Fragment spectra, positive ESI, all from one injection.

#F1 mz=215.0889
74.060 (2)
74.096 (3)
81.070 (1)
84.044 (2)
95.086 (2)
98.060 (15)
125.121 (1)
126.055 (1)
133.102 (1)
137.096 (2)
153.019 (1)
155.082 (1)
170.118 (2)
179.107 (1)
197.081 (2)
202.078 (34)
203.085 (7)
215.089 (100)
By mass alone: 98.060 C5H8NO+. No confident formula. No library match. Retention 78 s.

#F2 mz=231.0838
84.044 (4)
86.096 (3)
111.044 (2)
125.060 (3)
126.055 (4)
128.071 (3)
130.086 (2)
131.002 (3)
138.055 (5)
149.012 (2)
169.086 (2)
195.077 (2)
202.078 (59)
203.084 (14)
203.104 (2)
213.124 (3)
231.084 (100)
Best ion formula, uncertain: C8H16NaO6+. The call may need more than this one scan. Retention 78 s.

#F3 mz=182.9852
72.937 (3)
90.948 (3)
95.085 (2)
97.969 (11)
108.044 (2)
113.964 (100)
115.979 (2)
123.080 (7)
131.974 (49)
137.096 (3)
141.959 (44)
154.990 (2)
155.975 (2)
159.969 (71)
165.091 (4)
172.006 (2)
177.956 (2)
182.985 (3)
Likely inorganic or metal-containing ion. Retention 78 s.

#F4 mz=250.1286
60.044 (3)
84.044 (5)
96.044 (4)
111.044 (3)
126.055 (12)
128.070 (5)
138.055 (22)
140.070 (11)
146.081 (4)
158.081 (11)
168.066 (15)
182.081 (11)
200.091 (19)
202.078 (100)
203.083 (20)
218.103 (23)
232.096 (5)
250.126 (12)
Likely formula C10H19NO6 ([M+H]+, ion C10H20NO6+). Retention 79 s.
Chance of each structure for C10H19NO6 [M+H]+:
20% COC1OC(CO)C(O)C(OC)C1NC(C)=O
9% COCC1OC(OC)C(NC(C)=O)C(O)C1O
6% COC1OC(CO)C(OC)C(O)C1NC(C)=O
65% none of these
Annotated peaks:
84.044 = C4H6NO+ (loss of C6H14O5)
96.044 = C5H6NO+ (loss of C5H14O5)
126.055 = C6H8NO2+ (loss of C4H12O4)
128.070 = C6H10NO2+ (loss of C4H10O4)
138.055 = C7H8NO2+ (loss of C3H12O4)
140.070 = C7H10NO2+ (loss of C3H10O4)
146.081 = C6H12NO3+ (loss of C4H8O3)
158.081 = C7H12NO3+ (loss of C3H8O3)
168.066 = C8H10NO3+ (loss of C2H10O3)
182.081 = C9H12NO3+ (loss of CH8O3)
200.091 = C9H14NO4+ (loss of CH6O2)
218.103 = C9H16NO5+ (loss of CH4O)
250.126 = C10H20NO6+ precursor

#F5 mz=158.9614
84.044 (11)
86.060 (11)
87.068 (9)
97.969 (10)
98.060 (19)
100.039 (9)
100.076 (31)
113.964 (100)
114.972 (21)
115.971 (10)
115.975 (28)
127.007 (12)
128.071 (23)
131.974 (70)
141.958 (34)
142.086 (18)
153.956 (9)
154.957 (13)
Likely inorganic or metal-containing ion. A better scan would help confirm this. Retention 79 s.

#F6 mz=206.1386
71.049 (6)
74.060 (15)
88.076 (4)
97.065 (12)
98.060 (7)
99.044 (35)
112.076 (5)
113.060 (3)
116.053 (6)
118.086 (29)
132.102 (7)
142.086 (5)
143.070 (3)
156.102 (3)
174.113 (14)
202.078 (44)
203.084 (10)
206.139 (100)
Best ion formula, uncertain: C9H20NO4+. Retention 81 s.
Annotated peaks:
71.049 = C4H7O+ (loss of C5H13NO3)
74.060 = C3H8NO+ (loss of C6H12O3)
88.076 = C4H10NO+ (loss of C5H10O3)
97.065 = C6H9O+ (loss of C3H11NO3)
98.060 = C5H8NO+ (loss of C4H12O3)
99.044 = C5H7O2+ (loss of C4H13NO2)
112.076 = C6H10NO+ (loss of C3H10O3)
113.060 = C6H9O2+ (loss of C3H11NO2)
118.086 = C5H12NO2+ (loss of C4H8O2)
132.102 = C6H14NO2+ (loss of C3H6O2)
142.086 = C7H12NO2+ (loss of C2H8O2)
143.070 = C7H11O3+ (loss of C2H9NO)
156.102 = C8H14NO2+ (loss of CH6O2)
174.113 = C8H16NO3+ (loss of CH4O)
206.139 = C9H20NO4+ precursor

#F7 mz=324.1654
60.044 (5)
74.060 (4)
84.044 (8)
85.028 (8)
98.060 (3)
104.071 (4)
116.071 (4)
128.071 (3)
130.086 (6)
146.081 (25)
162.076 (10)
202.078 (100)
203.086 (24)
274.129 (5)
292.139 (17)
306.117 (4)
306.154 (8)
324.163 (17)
Best ion formula, uncertain: C13H26NO8+. Much of the strong signal is not assigned to this ion. Retention 81 s.

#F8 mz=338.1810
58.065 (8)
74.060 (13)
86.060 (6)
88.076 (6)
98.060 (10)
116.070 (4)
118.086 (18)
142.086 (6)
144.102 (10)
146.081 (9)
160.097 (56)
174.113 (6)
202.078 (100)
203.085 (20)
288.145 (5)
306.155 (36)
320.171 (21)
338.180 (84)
Likely formula C14H27NO8 ([M+H]+, ion C14H28NO8+). Retention 82 s.
Annotated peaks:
58.065 = C3H8N+
74.060 = C3H8NO+
86.060 = C4H8NO+
88.076 = C4H10NO+
98.060 = C5H8NO+
116.070 = C5H10NO2+
118.086 = C5H12NO2+
142.086 = C7H12NO2+ (loss of C7H16O6)
144.102 = C7H14NO2+ (loss of C7H14O6)
146.081 = C6H12NO3+ (loss of C8H16O5)
160.097 = C7H14NO3+ (loss of C7H14O5)
174.113 = C8H16NO3+ (loss of C6H12O5)
288.145 = C13H22NO6+ (loss of CH6O2)
306.155 = C13H24NO7+ (loss of CH4O)
320.171 = C14H26NO7+ (loss of H2O)
338.180 = C14H28NO8+ precursor

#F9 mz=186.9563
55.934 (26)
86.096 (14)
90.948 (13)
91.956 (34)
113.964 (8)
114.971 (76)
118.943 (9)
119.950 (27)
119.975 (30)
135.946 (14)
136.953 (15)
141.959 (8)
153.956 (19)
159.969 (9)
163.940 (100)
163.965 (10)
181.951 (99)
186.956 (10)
Likely inorganic or metal-containing ion. Retention 82 s.

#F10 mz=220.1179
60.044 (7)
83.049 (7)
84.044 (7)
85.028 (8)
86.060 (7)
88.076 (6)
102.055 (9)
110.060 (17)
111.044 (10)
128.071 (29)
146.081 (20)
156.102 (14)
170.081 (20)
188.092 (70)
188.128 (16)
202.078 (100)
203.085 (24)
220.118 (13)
Ion formula C9H18NO5+; adduct and structure open. Another ion of the same compound would help confirm this. Retention 83 s.
Annotated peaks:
60.044 = C2H6NO+ (loss of C7H12O4)
83.049 = C5H7O+ (loss of C4H11NO4)
84.044 = C4H6NO+ (loss of C5H12O4)
85.028 = C4H5O2+ (loss of C5H13NO3)
86.060 = C4H8NO+ (loss of C5H10O4)
88.076 = C4H10NO+ (loss of C5H8O4)
102.055 = C4H8NO2+ (loss of C5H10O3)
110.060 = C6H8NO+ (loss of C3H10O4)
111.044 = C6H7O2+ (loss of C3H11NO3)
128.071 = C6H10NO2+ (loss of C3H8O3)
146.081 = C6H12NO3+ (loss of C3H6O2)
156.102 = C8H14NO2+ (loss of CH2O2 + H2O)
170.081 = C8H12NO3+ (loss of CH6O2)
188.092 = C8H14NO4+ (loss of CH4O)
220.118 = C9H18NO5+ precursor

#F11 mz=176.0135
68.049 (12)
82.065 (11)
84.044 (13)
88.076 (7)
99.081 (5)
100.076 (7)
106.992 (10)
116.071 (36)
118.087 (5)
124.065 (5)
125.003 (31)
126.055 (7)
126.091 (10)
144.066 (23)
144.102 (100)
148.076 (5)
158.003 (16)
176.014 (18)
Mass differences fit H2O to 158.003. By mass alone: 84.044 C4H6NO+. No confident formula. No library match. Retention 83 s.

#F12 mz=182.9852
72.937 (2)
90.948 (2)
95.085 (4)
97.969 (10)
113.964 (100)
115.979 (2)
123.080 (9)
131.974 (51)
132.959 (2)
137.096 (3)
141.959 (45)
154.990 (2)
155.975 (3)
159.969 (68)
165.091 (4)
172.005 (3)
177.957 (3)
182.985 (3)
Likely inorganic or metal-containing ion. Retention 84 s.

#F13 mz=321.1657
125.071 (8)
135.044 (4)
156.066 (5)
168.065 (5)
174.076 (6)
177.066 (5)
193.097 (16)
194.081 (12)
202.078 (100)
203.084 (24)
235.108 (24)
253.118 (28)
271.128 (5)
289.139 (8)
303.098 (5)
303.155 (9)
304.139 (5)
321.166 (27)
Best ion formula, uncertain: C13H25N2O7+. The call may need more than this one scan. Retention 85 s.

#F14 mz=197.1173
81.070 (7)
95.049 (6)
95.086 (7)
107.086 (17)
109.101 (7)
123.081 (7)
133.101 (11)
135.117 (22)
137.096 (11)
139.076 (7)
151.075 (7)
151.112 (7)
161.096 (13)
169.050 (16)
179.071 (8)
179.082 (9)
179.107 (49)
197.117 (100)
Mass differences fit H2O to 179.107, 2 H2O to 161.096, C2H4O2 to 137.096, CH2O2 + H2O to 133.101. By mass alone: 151.112 C10H15O+, 139.076 C8H11O2+, 137.096 C9H13O+, 135.117 C10H15+, 133.101 C10H13+, 123.081 C8H11O+, 109.101 C8H13+, 107.086 C8H11+, 95.086 C7H11+, 95.049 C6H7O+, 81.070 C6H9+. No confident formula. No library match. Retention 86 s.

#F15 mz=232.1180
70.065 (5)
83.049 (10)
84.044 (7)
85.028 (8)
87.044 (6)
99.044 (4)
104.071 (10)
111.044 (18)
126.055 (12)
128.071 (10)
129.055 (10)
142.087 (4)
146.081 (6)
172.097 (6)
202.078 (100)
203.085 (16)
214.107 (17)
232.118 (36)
Best ion formula, uncertain: C10H18NO5+. Retention 86 s.

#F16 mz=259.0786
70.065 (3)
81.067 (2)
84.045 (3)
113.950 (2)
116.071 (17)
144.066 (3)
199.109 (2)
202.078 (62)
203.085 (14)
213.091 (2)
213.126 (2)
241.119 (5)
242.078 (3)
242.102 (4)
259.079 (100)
By mass alone: 116.071 C5H10NO2+, 70.065 C4H8N+. No confident formula. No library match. Retention 86 s.

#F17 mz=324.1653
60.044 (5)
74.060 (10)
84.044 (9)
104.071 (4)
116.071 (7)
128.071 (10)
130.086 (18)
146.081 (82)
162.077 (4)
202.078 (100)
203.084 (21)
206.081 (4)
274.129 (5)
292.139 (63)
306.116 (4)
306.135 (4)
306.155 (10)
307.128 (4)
Best ion formula, uncertain: C13H26NO8+. Retention 87 s.
Annotated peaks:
60.044 = C2H6NO+
74.060 = C3H8NO+
84.044 = C4H6NO+
116.071 = C5H10NO2+
128.071 = C6H10NO2+ (loss of C7H16O6)
130.086 = C6H12NO2+ (loss of C7H14O6)
146.081 = C6H12NO3+ (loss of C7H14O5)
274.129 = C12H20NO6+ (loss of CH6O2)
292.139 = C12H22NO7+ (loss of CH4O)
306.155 = C13H24NO7+ (loss of H2O)

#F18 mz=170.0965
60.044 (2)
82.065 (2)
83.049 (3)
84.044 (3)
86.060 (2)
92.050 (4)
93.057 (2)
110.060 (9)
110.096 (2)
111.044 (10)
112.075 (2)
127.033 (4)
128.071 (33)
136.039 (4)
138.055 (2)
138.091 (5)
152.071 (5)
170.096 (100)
Best ion formula, uncertain: C12H12N+. A better scan would help confirm this. Retention 87 s.

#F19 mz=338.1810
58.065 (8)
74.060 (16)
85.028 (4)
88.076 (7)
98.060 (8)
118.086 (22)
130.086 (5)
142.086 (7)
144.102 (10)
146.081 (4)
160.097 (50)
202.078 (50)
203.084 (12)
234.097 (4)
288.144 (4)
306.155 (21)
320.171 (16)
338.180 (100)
Likely formula C14H27NO8 ([M+H]+, ion C14H28NO8+). Retention 88 s.
Annotated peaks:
58.065 = C3H8N+
74.060 = C3H8NO+
85.028 = C4H5O2+
88.076 = C4H10NO+
98.060 = C5H8NO+
118.086 = C5H12NO2+
130.086 = C6H12NO2+
142.086 = C7H12NO2+ (loss of C7H16O6)
144.102 = C7H14NO2+ (loss of C7H14O6)
146.081 = C6H12NO3+ (loss of C8H16O5)
160.097 = C7H14NO3+ (loss of C7H14O5)
234.097 = C9H16NO6+ (loss of C5H12O2)
288.144 = C13H22NO6+ (loss of CH6O2)
306.155 = C13H24NO7+ (loss of CH4O)
320.171 = C14H26NO7+ (loss of H2O)
338.180 = C14H28NO8+ precursor

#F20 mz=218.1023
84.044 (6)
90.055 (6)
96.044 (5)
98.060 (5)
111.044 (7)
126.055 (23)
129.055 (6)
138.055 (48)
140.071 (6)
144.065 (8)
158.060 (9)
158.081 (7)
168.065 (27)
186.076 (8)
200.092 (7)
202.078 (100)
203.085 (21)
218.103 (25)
Ion formula C9H16NO5+; adduct and structure open. Retention 88 s.

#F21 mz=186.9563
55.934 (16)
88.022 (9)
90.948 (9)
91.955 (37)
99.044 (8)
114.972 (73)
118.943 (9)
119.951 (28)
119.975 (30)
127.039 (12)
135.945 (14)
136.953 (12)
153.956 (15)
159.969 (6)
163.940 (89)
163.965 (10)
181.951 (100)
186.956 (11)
Likely inorganic or metal-containing ion. Retention 88 s.

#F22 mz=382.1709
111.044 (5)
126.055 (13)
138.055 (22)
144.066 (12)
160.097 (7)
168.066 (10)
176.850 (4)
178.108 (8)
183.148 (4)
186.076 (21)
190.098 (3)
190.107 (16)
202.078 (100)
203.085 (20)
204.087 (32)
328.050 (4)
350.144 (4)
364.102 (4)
Best ion formula, uncertain: C15H28NO10+. Retention 89 s.
Chance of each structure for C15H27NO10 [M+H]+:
26% alpha-Fucp-(1->3)-GlcpNAcOMe, COC1OC(CO)C(O)C(OC2OC(C)C(O)C(O)C2O)C1NC(C)=O
6% COC1OC(CO)C(OC2OC(C)C(O)C(O)C2O)C(O)C1NC(C)=O
4% COC1OC(COC2OC(C)C(O)C(O)C2O)C(O)C(O)C1NC(C)=O
64% none of these
Annotated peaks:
111.044 = C6H7O2+
126.055 = C6H8NO2+
138.055 = C7H8NO2+
144.066 = C6H10NO3+
160.097 = C7H14NO3+
168.066 = C8H10NO3+
178.108 = C7H16NO4+
186.076 = C8H12NO4+ (loss of C7H16O6)
190.107 = C8H16NO4+ (loss of C7H12O6)
204.087 = C8H14NO5+ (loss of C7H14O5)
350.144 = C14H24NO9+ (loss of CH4O)

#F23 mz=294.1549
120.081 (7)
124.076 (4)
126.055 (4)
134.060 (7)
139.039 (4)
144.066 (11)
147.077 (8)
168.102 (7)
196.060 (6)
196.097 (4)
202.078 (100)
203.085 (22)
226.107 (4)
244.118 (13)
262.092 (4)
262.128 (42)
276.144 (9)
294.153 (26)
Best ion formula, uncertain: C12H24NO7+. Retention 89 s.

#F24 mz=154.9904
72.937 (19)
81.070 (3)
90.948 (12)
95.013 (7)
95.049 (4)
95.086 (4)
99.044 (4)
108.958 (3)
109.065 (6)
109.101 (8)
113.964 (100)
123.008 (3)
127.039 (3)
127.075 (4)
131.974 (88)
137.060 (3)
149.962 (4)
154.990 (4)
Likely iron adduct ion: FeC4H7N2O+. Retention 89 s.

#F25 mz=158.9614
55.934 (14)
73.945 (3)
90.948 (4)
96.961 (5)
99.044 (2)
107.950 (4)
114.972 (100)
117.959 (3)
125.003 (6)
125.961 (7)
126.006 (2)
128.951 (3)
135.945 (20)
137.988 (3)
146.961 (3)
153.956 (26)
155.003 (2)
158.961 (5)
Likely inorganic or metal-containing ion. Retention 90 s.

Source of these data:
Listed for the study as a whole: Synechococcus, environmental samples
Instrument: Orbitrap Exploris 480
Material: DOM extract with medium algal extract (15 ug)
Method: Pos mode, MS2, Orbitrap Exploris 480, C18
Project: DOM Interlab Ring Trial LCMS - Lab 26
MassIVE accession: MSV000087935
